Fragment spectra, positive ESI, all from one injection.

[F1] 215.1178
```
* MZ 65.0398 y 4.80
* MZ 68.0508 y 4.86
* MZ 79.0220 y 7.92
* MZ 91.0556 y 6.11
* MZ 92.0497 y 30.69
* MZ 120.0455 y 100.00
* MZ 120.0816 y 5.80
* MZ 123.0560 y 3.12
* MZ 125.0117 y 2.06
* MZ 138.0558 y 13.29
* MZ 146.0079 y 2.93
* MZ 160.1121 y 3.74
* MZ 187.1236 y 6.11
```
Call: Likely formula C13H14N2O ([M+H]+, ion C13H15N2O+). Eluted at 3.8 min.
Annotated peaks: m/z 187.1236 C12H15N2+ (loss of CO) | m/z 120.0816 C8H10N+ (loss of C5H5NO) | m/z 120.0455 C7H6NO+ (loss of C6H9N) | m/z 92.0497 C6H6N+ | m/z 91.0556 C7H7+ | m/z 68.0508 C4H6N+ | m/z 65.0398 C5H5+

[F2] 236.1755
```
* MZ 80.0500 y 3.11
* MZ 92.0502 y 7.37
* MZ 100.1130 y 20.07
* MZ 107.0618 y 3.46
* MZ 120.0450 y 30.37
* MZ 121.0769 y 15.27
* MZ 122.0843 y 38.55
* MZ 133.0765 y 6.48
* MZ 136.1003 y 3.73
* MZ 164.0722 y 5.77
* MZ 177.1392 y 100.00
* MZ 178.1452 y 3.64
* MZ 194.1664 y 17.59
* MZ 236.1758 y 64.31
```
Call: Tentative composition C13H22N3O+. Eluted at 4.7 min.
Annotated peaks: m/z 236.1758 precursor | m/z 194.1664 C11H20N3+ (loss of C2H2O) | m/z 177.1392 C11H17N2+ (loss of C2H5NO) | m/z 133.0765 C8H9N2+ | m/z 122.0843 C7H10N2+• | m/z 121.0769 C7H9N2+ | m/z 120.0450 C7H6NO+ | m/z 100.1130 C6H14N+ | m/z 92.0502 C6H6N+

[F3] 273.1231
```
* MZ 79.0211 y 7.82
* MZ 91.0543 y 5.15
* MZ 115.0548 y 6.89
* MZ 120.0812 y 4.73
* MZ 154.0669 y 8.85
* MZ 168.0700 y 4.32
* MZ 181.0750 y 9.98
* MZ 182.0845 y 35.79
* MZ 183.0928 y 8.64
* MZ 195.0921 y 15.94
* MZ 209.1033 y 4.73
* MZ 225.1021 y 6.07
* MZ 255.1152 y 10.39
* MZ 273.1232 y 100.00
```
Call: Candidate ion formulas, none certain: C15H17N2O3+, score 0.85. Top candidate: [M+H]+ of C15H16N2O3. If C15H17N2O3+: main product ions: 255.1152 C15H15N2O2+, 195.0921 C13H11N2+, 183.0928 C12H11N2+, 154.0669 C11H8N+, 120.0812 C8H10N+, 115.0548 C9H7+, 91.0543 C7H7+. Eluted at 3.8 min.

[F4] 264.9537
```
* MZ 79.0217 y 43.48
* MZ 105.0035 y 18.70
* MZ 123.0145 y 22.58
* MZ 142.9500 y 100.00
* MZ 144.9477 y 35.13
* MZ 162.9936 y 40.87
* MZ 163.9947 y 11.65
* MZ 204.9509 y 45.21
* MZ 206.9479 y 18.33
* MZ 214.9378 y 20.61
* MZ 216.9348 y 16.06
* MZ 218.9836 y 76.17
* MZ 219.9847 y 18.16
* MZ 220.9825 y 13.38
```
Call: Likely inorganic or metal-containing ion. Eluted at 0.4 min.

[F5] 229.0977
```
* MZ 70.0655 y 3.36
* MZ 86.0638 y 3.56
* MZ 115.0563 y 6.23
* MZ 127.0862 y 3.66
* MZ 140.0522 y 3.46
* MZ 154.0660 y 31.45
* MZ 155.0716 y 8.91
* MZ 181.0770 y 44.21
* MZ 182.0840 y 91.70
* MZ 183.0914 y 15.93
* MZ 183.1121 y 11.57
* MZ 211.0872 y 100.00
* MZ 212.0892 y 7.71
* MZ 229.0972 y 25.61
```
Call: Tentative composition C13H13N2O2+. The call may need more than this one scan. Eluted at 3.7 min.
Annotated peaks: m/z 229.0972 precursor | m/z 211.0872 C13H11N2O+ (loss of H2O) | m/z 182.0840 C12H10N2+• | m/z 181.0770 C12H9N2+ (loss of CH4O2) | m/z 154.0660 C11H8N+ (loss of C2H5NO2)
Candidates for C13H12N2O2 [M+H]+, with the chance of each: 1-(9H-pyrido[3,4-b]indol-1-yl)ethane-1,2-diol, OCC(O)c1nccc2c1[nH]c1ccccc12 (0.35) | [1-(hydroxymethyl)-9H-pyrido[3,4-b]indol-3-yl]methanol, OCc1cc2c([nH]c3ccccc32)c(CO)n1 (0.04) | [6-(hydroxymethyl)-1H-benzo[f]benzimidazol-7-yl]methanol, OCc1cc2cc3nc[nH]c3cc2cc1CO (0.04) | none of these (0.57)

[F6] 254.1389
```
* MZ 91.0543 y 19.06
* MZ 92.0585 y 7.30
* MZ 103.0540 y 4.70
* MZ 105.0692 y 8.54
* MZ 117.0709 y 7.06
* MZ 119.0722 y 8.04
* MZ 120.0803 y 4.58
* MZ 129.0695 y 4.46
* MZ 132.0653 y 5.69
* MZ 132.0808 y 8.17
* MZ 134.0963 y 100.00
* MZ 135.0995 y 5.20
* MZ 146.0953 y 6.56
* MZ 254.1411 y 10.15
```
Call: By mass alone: 117.0709 C9H9+, 91.0543 C7H7+. Eluted at 1.2 min.

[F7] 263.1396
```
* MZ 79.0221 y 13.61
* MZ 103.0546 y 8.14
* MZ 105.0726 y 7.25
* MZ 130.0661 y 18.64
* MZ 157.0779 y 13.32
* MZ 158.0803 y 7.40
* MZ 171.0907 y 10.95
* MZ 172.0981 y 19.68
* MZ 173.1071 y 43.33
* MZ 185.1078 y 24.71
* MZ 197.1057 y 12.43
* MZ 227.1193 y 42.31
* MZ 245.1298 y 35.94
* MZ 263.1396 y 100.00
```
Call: Likely formula C14H18N2O3 ([M+H]+, ion C14H19N2O3+). Eluted at 5.1 min.
Annotated peaks: m/z 263.1396 precursor | m/z 245.1298 C14H17N2O2+ (loss of H2O) | m/z 227.1193 C14H15N2O+ (loss of 2 H2O) | m/z 197.1057 C10H15NO3+• | m/z 185.1078 C12H13N2+ (loss of C2H6O3) | m/z 172.0981 C8H14NO3+ (loss of C6H5N) | m/z 157.0779 C10H9N2+ | m/z 130.0661 C9H8N+ | m/z 103.0546 C8H7+
Candidates for C14H18N2O3 [M+H]+, with the chance of each: Cc1cc2ncc(CC(O)C(O)CO)nc2cc1C (in silico) (0.15) | none of these (0.85)

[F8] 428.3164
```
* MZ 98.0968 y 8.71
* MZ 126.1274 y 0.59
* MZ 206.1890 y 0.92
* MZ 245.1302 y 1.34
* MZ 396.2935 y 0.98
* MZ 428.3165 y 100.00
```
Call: Likely formula C27H41NO3 ([M+H]+, ion C27H42NO3+). Eluted at 4.6 min.
Annotated peaks: m/z 428.3165 precursor | m/z 396.2935 C26H38NO2+ (loss of CH4O) | m/z 98.0968 C6H12N+
Candidates for C27H41NO3 [M+H]+, with the chance of each: Peimisine, CC1=C2CC3C(CC(=O)C4CC(O)CCC43C)C2CCC12OC1CC(C)CNC1C2C (0.12) | CC1CCC2C(C)C3CCC4(O)C(CC5C4CC(=O)C4CC(=O)CCC45C)C3CN2C1 (0.05) | none of these (0.83)

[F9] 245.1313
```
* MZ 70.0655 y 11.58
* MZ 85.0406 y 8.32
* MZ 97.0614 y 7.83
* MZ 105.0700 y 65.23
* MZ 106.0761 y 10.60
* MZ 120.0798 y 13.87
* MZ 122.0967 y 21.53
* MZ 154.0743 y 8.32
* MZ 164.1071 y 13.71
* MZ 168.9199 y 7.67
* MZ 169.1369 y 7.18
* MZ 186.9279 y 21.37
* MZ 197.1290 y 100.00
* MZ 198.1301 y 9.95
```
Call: Likely formula C14H16N2O2 ([M+H]+, ion C14H17N2O2+). Eluted at 5.2 min.

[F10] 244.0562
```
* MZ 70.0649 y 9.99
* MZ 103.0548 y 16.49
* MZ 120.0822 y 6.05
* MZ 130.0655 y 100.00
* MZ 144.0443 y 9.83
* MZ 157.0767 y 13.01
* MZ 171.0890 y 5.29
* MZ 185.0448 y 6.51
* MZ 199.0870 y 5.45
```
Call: Candidate ion formulas, none certain: C11H15ClNOS+, score 0.18. By mass alone: 157.0767 C10H9N2+, 130.0655 C9H8N+, 103.0548 C8H7+, 70.0649 C4H8N+. Eluted at 4.7 min.

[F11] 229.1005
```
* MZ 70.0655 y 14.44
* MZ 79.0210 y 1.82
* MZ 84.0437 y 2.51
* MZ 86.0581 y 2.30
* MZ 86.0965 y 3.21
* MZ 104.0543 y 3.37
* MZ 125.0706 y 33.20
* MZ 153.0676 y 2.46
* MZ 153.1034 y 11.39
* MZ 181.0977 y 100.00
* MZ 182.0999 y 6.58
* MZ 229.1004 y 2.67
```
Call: [M+H]+ of C10H16N2O2S; a weak lead is cyclo(methionylpropyl), CSCCC1NC(=O)C2CCCN2C1=O or something close to it. Eluted at 3.4 min.
Annotated peaks: m/z 229.1004 precursor | m/z 181.0977 C9H13N2O2+ (loss of CH4S) | m/z 153.1034 C8H13N2O+ (loss of C2H4OS) | m/z 70.0655 C4H8N+
Candidates for C10H16N2O2S [M+H]+, with the chance of each: cyclo(methionylpropyl), CSCCC1NC(=O)C2CCCN2C1=O (0.60) | none of these (0.40)

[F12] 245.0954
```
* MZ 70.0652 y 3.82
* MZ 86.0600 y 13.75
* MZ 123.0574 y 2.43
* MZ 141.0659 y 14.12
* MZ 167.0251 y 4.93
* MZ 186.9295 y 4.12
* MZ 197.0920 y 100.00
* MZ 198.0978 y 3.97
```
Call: Precursor loses CH4S to 197.0920. By mass alone: 86.0600 C4H8NO+. Eluted at 2.3 min.

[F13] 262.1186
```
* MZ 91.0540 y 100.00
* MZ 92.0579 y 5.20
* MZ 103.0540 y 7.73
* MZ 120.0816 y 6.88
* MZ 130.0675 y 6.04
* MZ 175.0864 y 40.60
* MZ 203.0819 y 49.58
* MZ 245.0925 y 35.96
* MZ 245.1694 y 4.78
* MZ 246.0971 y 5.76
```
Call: Likely formula C13H15N3O3 ([M+H]+, ion C13H16N3O3+). Eluted at 2.7 min.
Annotated peaks: m/z 203.0819 C11H11N2O2+ (loss of C2H5NO) | m/z 120.0816 C8H10N+ | m/z 103.0540 C8H7+ | m/z 91.0540 C7H7+
Candidates for C13H15N3O3 [M+H]+, with the chance of each: 2-[(2S,5S)-5-benzyl-3,6-dioxopiperazin-2-yl]acetamide, NC(=O)CC1NC(=O)C(Cc2ccccc2)NC1=O (in silico) (0.21) | none of these (0.79)

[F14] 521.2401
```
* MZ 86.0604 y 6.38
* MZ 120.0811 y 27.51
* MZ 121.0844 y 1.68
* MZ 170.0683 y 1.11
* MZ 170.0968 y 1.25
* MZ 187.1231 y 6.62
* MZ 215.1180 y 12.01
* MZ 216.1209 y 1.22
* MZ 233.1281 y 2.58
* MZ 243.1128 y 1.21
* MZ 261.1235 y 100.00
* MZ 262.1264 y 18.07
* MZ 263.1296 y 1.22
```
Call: Ion formula C28H33N4O6+; adduct and structure open. Another ion of the same compound would help confirm this. Eluted at 3.8 min.

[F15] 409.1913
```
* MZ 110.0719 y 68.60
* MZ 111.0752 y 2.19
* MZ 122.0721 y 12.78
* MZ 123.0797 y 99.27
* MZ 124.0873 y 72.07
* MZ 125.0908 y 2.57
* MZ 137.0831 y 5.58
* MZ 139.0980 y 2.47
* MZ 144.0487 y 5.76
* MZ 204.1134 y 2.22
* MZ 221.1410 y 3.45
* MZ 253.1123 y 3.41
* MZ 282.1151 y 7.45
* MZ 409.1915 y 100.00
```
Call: Candidate ion formulas, none certain: C19H29N4O4S+, score 0.22. By mass alone: 137.0831 C6H9N4+, 124.0873 C6H10N3+, 122.0721 C6H8N3+, 110.0719 C5H8N3+. Eluted at 4.7 min.

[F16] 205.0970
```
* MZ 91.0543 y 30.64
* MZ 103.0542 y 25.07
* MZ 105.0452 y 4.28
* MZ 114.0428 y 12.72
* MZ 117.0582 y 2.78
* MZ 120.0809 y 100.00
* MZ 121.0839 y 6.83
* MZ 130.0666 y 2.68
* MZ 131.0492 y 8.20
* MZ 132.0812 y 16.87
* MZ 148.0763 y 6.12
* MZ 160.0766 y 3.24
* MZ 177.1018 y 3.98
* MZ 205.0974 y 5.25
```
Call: [M+H]+ of C11H12N2O2; a weak lead is O=C1CNC(=O)C(Cc2ccccc2)N1 or something close to it. Eluted at 3.0 min.
Annotated peaks: m/z 205.0974 precursor | m/z 148.0763 C9H10NO+ (loss of C2H3NO) | m/z 132.0812 C9H10N+ (loss of C2H3NO2) | m/z 131.0492 C9H7O+ (loss of C2H6N2O) | m/z 120.0809 C8H10N+ (loss of C3H3NO2) | m/z 105.0452 C6H5N2+ | m/z 103.0542 C8H7+ | m/z 91.0543 C7H7+
Candidates for C11H12N2O2 [M+H]+, with the chance of each: O=C1CNC(=O)C(Cc2ccccc2)N1 (0.56) | none of these (0.44)

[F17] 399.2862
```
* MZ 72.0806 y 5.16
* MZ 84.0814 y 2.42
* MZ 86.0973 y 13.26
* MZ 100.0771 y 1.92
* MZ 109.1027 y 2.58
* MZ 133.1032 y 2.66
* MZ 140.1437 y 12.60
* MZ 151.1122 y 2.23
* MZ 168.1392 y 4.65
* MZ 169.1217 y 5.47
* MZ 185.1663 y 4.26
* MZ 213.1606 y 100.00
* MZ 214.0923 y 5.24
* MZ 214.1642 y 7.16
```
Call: Candidate ion formulas, none certain: C21H39N2O5+, score 0.73. Top candidate: [M+H]+ of C21H38N2O5. If C21H39N2O5+: fragment formulas: 213.1606 C11H21N2O2+, 185.1663 C10H21N2O+, 168.1392 C10H18NO+, 140.1437 C9H18N+, 86.0973 C5H12N+, 72.0806 C4H10N+. Eluted at 5.1 min.

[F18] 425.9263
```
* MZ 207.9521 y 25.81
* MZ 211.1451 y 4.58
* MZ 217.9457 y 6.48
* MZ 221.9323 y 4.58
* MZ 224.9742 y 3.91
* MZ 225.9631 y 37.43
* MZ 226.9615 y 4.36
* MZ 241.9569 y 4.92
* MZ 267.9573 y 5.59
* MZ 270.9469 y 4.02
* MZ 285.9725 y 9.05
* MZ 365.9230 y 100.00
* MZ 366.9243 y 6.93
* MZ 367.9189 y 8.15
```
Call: Likely inorganic or metal-containing ion. Eluted at 3.7 min.

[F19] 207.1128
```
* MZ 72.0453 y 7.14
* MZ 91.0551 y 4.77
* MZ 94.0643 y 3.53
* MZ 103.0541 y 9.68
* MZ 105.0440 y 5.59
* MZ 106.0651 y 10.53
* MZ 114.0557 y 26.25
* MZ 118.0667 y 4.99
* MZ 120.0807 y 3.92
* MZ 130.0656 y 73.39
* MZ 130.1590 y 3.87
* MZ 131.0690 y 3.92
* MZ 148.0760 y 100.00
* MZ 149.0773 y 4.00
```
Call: Likely formula C11H14N2O2 ([M+H]+, ion C11H15N2O2+). Eluted at 4.3 min.
Annotated peaks: m/z 148.0760 C9H10NO+ (loss of C2H5NO) | m/z 130.0656 C9H8N+ (loss of C2H7NO2) | m/z 118.0667 C8H8N+ (loss of C3H7NO2) | m/z 114.0557 C5H8NO2+ (loss of C6H7N) | m/z 106.0651 C7H8N+ | m/z 103.0541 C8H7+ | m/z 91.0551 C7H7+ | m/z 72.0453 C3H6NO+
Candidates for C11H14N2O2 [M+H]+, with the chance of each: N-Acetylkynuramine, CC(=O)NCCC(=O)c1ccccc1N (0.45) | none of these (0.55)

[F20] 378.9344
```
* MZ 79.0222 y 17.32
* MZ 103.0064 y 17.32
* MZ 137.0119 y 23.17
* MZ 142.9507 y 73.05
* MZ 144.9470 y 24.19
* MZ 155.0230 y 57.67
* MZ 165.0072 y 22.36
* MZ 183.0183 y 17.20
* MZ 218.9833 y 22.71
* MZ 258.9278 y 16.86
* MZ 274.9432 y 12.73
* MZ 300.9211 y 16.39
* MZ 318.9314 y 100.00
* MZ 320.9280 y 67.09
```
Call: Likely inorganic or metal-containing ion. Eluted at 0.4 min.

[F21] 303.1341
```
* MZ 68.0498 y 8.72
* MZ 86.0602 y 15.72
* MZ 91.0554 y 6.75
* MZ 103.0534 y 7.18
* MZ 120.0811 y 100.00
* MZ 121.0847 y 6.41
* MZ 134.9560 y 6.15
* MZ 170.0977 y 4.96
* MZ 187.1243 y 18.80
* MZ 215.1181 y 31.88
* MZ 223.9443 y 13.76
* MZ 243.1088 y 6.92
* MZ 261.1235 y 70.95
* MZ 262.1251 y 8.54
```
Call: Precursor loses C2H2O to 261.1235. By mass alone: 120.0811 C8H10N+, 86.0602 C4H8NO+, 68.0498 C4H6N+. Eluted at 4.8 min.

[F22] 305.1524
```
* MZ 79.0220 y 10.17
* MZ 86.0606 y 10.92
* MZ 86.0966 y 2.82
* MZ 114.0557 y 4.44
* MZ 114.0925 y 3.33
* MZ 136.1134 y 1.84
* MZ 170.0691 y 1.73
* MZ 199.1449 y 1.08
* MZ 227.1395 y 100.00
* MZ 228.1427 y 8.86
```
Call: Candidate ion formulas, none certain: C13H25N2O4S+, score 0.19. By mass alone: 86.0606 C4H8NO+. Eluted at 3.4 min.

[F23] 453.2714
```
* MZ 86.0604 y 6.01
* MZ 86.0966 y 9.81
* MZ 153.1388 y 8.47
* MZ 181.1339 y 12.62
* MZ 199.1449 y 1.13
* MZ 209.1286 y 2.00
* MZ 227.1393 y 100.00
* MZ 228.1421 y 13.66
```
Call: Ion formula C22H37N4O6+; adduct and structure open. Eluted at 3.5 min.

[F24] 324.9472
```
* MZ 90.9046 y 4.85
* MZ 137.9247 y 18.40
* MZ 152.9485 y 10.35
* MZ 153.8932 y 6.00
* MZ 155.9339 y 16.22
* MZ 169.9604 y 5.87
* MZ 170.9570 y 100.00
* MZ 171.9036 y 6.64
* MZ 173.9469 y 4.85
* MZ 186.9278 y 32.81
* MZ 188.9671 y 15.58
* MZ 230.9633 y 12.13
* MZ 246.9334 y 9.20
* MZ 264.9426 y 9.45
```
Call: Likely inorganic or metal-containing ion. Eluted at 0.3 min.

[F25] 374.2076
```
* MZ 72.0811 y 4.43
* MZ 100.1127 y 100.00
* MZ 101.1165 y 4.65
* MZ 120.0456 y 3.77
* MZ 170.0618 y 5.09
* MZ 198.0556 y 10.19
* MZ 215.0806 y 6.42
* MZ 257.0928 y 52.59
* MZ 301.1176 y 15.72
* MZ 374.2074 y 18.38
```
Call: Likely formula C20H27N3O4 ([M+H]+, ion C20H28N3O4+). Eluted at 3.7 min.
Annotated peaks: m/z 374.2074 precursor | m/z 257.0928 C14H13N2O3+ | m/z 198.0556 C12H8NO2+ | m/z 170.0618 C11H8NO+ | m/z 100.1127 C6H14N+ | m/z 72.0811 C4H10N+

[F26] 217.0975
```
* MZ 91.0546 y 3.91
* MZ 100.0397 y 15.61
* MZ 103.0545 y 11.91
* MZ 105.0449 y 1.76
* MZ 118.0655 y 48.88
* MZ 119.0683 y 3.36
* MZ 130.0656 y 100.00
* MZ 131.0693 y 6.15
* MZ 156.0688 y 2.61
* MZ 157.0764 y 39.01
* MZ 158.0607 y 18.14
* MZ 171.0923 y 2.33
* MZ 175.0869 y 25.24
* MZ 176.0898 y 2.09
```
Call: [M+H]+ of C12H12N2O2, probably N-Acetyl-beta-oxotryptamine, CC(=O)NCC(=O)c1c[nH]c2ccccc12. Eluted at 4.7 min.
Annotated peaks: m/z 175.0869 C10H11N2O+ (loss of C2H2O) | m/z 158.0607 C10H8NO+ (*CC(=O)c1c[nH]c2ccccc12) | m/z 157.0764 C10H9N2+ (loss of C2H4O2) | m/z 130.0656 C9H8N+ indolylmethyl (quinolinium) | m/z 118.0655 C8H8N+ (*c1c[nH]c2ccccc12) | m/z 103.0545 C8H7+ | m/z 100.0397 C4H6NO2+ (*C(=O)CNC(C)=O)
Candidates for C12H12N2O2 [M+H]+, with the chance of each: N-Acetyl-beta-oxotryptamine, CC(=O)NCC(=O)c1c[nH]c2ccccc12 (0.71) | N-[(1S)-1-(1H-indol-3-yl)-2-oxoethyl]acetamide, CC(=O)NC(C=O)c1c[nH]c2ccccc12 (0.04) | none of these (0.25)

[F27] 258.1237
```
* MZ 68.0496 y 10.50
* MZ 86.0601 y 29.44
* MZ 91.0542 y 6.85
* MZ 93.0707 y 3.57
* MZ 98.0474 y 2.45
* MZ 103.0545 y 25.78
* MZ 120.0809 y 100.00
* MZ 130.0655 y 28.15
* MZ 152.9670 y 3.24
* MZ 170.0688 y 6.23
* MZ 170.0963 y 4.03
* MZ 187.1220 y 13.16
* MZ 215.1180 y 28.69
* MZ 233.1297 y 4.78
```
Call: Tentative composition C14H16N3O2+. Eluted at 3.8 min.
Annotated peaks: m/z 130.0655 C9H8N+ | m/z 120.0809 C8H10N+ | m/z 103.0545 C8H7+ | m/z 91.0542 C7H7+ | m/z 86.0601 C4H8NO+ | m/z 68.0496 C4H6N+

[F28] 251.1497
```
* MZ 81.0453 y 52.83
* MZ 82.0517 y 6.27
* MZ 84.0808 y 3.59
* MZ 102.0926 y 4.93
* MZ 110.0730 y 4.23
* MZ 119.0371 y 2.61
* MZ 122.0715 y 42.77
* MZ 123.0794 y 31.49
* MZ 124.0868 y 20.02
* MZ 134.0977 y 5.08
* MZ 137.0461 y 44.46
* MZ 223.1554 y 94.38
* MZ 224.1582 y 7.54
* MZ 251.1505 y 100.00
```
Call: Likely formula C12H18N4O2 ([M+H]+, ion C12H19N4O2+). Class: Diazines. Eluted at 1.3 min.
Annotated peaks: m/z 251.1505 precursor | m/z 137.0461 C5H5N4O+ | m/z 134.0977 C9H12N+ | m/z 124.0868 C6H10N3+ | m/z 123.0794 C6H9N3+• | m/z 122.0715 C6H8N3+ | m/z 102.0926 C5H12NO+ | m/z 81.0453 C4H5N2+
Candidates for C12H18N4O2 [M+H]+, with the chance of each: CC(=CCCO)N(C=O)Cc1cnc(C)nc1N (0.19) | CCC(=O)C(C)N(C=O)Cc1cnc(C)nc1N (in silico) (0.09) | none of these (0.72)

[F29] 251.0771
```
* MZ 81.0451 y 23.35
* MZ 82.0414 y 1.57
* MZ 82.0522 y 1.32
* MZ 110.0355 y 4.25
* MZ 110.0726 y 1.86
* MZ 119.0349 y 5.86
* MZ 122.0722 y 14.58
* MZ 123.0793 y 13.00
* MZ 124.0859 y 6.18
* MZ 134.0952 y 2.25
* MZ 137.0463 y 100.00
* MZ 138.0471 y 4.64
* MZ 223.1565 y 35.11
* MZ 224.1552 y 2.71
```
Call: Tentative composition C10H11N4O4+. This scan alone may not settle the call. Eluted at 1.2 min.
Annotated peaks: m/z 137.0463 C5H5N4O+ | m/z 123.0793 C6H9N3+• | m/z 122.0722 C6H8N3+ | m/z 110.0355 C4H4N3O+ | m/z 81.0451 C4H5N2+

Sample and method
Organism or sample type: Streptomyces sp. BRA-346
MS platform: ESI-qQTOF Impact II
Sample: extract: ethyl acetate crude extract; dose: 100 uM; treatment: procaine; method: positive mode UPLC-MS/MS
Study: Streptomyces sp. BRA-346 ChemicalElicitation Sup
Tags: Marine Bacteria, Chemical Elicitation, Epoxyketone peptides, Proteasome inhibitors, Metabolomics, NP3_MS_Workflow
Repository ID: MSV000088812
